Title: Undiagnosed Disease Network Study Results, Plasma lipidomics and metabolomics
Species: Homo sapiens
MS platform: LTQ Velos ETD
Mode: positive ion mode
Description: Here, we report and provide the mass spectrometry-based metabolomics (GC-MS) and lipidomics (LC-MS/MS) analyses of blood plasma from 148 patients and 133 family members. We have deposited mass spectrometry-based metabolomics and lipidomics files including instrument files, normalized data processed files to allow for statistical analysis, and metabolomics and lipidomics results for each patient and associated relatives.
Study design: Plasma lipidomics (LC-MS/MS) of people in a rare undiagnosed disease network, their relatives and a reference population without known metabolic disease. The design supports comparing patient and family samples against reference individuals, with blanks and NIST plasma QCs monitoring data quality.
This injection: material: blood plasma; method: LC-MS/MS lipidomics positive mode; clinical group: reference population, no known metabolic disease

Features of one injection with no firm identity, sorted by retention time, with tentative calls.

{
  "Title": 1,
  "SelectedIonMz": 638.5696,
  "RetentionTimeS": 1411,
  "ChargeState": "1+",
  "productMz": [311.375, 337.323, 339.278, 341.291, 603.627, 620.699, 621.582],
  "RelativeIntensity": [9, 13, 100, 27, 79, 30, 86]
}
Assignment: Ion formula C39H76NO5+; adduct and structure open. This scan alone may not settle the call. Some main peaks are unassigned, so the spectrum may be mixed.

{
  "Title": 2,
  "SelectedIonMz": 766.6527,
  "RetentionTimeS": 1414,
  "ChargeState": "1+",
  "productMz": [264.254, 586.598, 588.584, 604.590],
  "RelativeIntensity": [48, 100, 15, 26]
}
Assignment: Ion formula C46H88NO7+; adduct and structure open. This scan alone may not settle the call.

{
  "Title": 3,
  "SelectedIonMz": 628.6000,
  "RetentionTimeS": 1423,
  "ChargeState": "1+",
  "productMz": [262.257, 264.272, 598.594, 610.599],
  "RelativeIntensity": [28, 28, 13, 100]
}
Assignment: Tentative composition C42H78NO2+. This scan alone may not settle the call. Some main peaks are unassigned, so the spectrum may be mixed.

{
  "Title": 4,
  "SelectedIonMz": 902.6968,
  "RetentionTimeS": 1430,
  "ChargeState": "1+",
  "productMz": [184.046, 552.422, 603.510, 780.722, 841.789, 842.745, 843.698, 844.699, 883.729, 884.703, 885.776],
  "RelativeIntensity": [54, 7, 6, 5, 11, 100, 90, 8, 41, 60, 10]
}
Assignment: Tentative composition C54H97NO7P+. This scan alone may not settle the call.

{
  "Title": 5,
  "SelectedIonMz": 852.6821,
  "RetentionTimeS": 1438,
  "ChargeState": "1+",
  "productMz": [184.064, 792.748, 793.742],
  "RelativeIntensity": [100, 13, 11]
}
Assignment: Tentative composition C50H95NO7P+. This scan alone may not settle the call.

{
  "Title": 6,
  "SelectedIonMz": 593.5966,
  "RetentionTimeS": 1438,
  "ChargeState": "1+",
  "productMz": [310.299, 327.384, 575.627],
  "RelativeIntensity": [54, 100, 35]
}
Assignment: Tentative composition C38H77N2O2+. This scan alone may not settle the call.

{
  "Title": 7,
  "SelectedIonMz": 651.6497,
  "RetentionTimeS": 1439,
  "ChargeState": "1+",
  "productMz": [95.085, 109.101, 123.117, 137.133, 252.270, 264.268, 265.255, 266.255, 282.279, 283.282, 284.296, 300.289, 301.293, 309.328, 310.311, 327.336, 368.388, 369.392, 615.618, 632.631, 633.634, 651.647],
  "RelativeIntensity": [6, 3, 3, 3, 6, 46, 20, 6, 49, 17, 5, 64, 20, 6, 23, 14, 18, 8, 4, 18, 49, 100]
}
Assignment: Likely inorganic or metal-containing ion. This scan alone may not settle the call.

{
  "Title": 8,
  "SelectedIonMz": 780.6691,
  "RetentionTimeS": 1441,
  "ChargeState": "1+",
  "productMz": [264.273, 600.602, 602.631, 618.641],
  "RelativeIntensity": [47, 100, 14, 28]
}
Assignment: Tentative composition C47H90NO7+. Another ion of the same compound would help confirm this.
